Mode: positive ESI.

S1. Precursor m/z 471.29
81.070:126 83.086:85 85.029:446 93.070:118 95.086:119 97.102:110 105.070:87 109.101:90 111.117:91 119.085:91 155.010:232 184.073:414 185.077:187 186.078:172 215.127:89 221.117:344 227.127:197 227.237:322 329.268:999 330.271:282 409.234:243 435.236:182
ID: Small ions: 119.085 C9H11+, 111.117 C8H15+, 109.101 C8H13+, 105.070 C8H9+, 97.102 C7H13+, 95.086 C7H11+, 93.070 C7H9+, 85.029 C4H5O2+, 83.086 C6H11+, 81.070 C6H9+. Formula: undetermined. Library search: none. Retention time: 14.0 min.

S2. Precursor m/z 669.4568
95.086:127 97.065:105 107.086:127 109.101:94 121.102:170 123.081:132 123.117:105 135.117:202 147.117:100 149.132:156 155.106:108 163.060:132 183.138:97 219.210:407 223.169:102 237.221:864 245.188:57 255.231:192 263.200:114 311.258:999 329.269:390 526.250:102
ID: Small ions: 149.132 C11H17+, 135.117 C10H15+, 123.117 C9H15+, 123.081 C8H11O+, 121.102 C9H13+, 109.101 C8H13+, 107.086 C8H11+, 97.065 C6H9O+, 95.086 C7H11+. Formula: undetermined. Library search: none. Retention time: 13.6 min.

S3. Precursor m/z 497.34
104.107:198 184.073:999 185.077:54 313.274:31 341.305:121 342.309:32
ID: Best ion formula, uncertain: C24H51NO7P+. What was isolated is the M+1 isotope of that ion. Retention time: 13.8 min.

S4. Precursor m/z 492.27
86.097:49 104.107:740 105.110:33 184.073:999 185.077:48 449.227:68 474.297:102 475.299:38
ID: Small ions: 104.107 C5H14NO+. Possible markers: 104.107 (choline). Formula: undetermined. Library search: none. Retention time: 13.9 min.

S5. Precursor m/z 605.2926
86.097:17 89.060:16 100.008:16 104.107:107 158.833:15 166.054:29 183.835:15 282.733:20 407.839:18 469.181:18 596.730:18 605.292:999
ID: Small ions: 104.107 C5H14NO+, 89.060 C4H9O2+, 86.097 C5H12N+. Possible markers: 104.107 (choline), 89.060 (polyethylene glycol unit), 86.097 (leucine or isoleucine immonium). Formula: undetermined. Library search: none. Retention time: 13.6 min.

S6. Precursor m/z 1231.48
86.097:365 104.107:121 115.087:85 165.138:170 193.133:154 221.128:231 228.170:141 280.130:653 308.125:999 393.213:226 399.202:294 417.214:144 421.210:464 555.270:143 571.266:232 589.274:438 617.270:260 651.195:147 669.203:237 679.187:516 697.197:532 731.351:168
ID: Small ions: 165.138 C10H17N2+, 115.087 C5H11N2O+, 104.107 C5H14NO+, 86.097 C5H12N+. Possible markers: 86.097 (leucine or isoleucine immonium). Formula: undetermined. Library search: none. Retention time: 13.9 min.

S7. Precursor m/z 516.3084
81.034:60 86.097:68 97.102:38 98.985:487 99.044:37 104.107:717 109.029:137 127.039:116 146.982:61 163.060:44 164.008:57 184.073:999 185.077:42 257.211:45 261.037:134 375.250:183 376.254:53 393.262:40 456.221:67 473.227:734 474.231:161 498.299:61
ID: Small ions: 127.039 C6H7O3+, 109.029 C6H5O2+, 104.107 C5H14NO+, 86.097 C5H12N+, 81.034 C5H5O+. Possible markers: 104.107 (choline). Formula: undetermined. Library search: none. Retention time: 13.7 min.

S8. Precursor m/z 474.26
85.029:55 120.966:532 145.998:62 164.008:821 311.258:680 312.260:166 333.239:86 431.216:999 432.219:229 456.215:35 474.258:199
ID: Small ions: 85.029 C4H5O2+. Formula: undetermined. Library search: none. Retention time: 14.0 min.

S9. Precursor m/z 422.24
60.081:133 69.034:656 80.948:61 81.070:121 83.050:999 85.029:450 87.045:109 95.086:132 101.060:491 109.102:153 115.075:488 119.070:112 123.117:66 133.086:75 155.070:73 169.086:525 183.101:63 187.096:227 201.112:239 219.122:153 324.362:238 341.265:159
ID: Small ions: 123.117 C9H15+, 119.070 C5H11O3+, 115.075 C6H11O2+, 109.102 C8H13+, 101.060 C5H9O2+, 95.086 C7H11+, 87.045 C4H7O2+, 85.029 C4H5O2+, 83.050 C5H7O+, 81.070 C6H9+, 69.034 C4H5O+, 60.081 C3H10N+. Possible markers: 85.029 (the acylcarnitine marker). Formula: undetermined. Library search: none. Retention time: 13.4 min.

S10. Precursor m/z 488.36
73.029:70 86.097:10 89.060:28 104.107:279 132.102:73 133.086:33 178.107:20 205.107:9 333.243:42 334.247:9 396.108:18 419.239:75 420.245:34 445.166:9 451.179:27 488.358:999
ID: Small ions: 133.086 C6H13O3+, 104.107 C5H14NO+, 89.060 C4H9O2+, 73.029 C3H5O2+. Possible markers: 104.107 (choline). Formula: undetermined. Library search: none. Retention time: 13.5 min.

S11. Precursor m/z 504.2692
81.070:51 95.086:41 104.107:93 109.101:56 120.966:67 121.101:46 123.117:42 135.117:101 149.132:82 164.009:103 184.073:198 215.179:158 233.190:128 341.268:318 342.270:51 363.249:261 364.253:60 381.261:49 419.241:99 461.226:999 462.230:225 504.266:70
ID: Small ions: 135.117 C10H15+, 109.101 C8H13+, 104.107 C5H14NO+, 81.070 C6H9+. Formula: undetermined. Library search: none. Retention time: 13.6 min.

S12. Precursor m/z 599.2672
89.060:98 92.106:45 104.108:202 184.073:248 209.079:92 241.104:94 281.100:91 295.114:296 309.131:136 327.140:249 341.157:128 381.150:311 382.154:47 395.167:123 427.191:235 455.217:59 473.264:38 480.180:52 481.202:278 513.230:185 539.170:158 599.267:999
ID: Small ions: 104.108 C5H14NO+, 89.060 C4H9O2+. Possible markers: 104.108 (choline), 89.060 (polyethylene glycol unit). Formula: undetermined. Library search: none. Retention time: 14.0 min.

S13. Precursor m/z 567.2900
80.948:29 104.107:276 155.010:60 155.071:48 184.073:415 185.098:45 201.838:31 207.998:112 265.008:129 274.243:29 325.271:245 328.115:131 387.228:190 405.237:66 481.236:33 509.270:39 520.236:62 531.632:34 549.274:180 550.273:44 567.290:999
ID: Small ions: 155.071 C8H11O3+, 104.107 C5H14NO+. Possible markers: 104.107 (choline). Formula: undetermined. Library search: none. Retention time: 13.7 min.

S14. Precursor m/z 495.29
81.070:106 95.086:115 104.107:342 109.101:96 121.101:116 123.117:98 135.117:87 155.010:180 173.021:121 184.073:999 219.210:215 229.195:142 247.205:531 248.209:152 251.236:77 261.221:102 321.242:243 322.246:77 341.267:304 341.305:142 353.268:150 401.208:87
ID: Small ions: 135.117 C10H15+, 123.117 C9H15+, 121.101 C9H13+, 109.101 C8H13+, 104.107 C5H14NO+, 95.086 C7H11+, 81.070 C6H9+. Possible markers: 104.107 (choline). Formula: undetermined. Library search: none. Retention time: 13.9 min.

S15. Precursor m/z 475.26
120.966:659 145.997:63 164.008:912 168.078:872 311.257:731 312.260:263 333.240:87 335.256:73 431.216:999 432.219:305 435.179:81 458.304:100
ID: Best ion formula, uncertain: C21H42NNaO7P+. What was isolated is the M+1 isotope of that ion. Retention time: 14.0 min.

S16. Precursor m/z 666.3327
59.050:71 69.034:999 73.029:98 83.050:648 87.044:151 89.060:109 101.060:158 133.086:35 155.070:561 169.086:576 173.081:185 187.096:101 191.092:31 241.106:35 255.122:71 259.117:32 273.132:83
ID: Small ions: 101.060 C5H9O2+, 89.060 C4H9O2+, 87.044 C4H7O2+, 83.050 C5H7O+, 73.029 C3H5O2+, 69.034 C4H5O+, 59.050 C3H7O+. Formula: undetermined. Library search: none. Retention time: 13.8 min.

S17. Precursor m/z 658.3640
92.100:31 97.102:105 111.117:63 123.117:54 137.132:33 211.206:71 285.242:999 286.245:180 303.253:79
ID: Small ions: 123.117 C9H15+, 111.117 C8H15+, 97.102 C7H13+. Formula: undetermined. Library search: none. Retention time: 13.7 min.

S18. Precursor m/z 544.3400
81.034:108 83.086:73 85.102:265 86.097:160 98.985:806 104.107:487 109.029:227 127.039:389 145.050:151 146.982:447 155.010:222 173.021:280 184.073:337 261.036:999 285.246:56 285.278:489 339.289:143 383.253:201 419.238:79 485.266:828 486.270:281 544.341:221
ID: Small ions: 109.029 C6H5O2+, 104.107 C5H14NO+, 86.097 C5H12N+, 85.102 C6H13+, 83.086 C6H11+, 81.034 C5H5O+. Possible markers: 104.107 (choline). Formula: undetermined. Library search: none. Retention time: 13.6 min.

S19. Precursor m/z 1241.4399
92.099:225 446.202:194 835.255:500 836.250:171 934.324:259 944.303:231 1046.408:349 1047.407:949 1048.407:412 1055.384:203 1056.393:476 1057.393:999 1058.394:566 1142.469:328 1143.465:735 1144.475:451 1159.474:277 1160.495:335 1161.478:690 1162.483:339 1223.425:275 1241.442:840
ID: Formula: undetermined. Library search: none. Retention time: 13.5 min.

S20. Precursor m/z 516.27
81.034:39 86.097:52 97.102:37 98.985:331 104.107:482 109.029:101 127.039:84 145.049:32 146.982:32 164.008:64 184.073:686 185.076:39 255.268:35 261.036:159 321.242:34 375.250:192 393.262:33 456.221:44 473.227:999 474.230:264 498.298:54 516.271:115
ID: Small ions: 109.029 C6H5O2+, 104.107 C5H14NO+, 86.097 C5H12N+. Possible markers: 104.107 (choline). Formula: undetermined. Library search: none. Retention time: 13.7 min.

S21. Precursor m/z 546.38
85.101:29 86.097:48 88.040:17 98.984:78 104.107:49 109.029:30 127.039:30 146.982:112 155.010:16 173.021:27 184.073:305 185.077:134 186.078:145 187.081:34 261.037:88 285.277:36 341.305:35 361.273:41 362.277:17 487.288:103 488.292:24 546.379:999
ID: Small ions: 109.029 C6H5O2+, 104.107 C5H14NO+, 88.040 C3H6NO2+, 86.097 C5H12N+, 85.101 C6H13+. Possible markers: 104.107 (choline). Formula: undetermined. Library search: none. Retention time: 14.1 min.

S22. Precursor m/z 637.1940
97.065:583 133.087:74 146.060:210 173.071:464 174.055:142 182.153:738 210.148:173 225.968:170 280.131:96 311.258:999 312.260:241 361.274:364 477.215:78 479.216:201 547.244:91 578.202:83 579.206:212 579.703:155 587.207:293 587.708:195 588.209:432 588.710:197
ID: Small ions: 133.087 C6H13O3+, 97.065 C6H9O+. Formula: undetermined. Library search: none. Retention time: 13.5 min.

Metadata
Species: Theonella swinhoei
Acquired on: Q Exactive
Preparation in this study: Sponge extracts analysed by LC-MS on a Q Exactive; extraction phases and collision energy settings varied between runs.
This injection: material: sponge tissue
Dataset: Theonella swinhoei (white chemotype)
Accession: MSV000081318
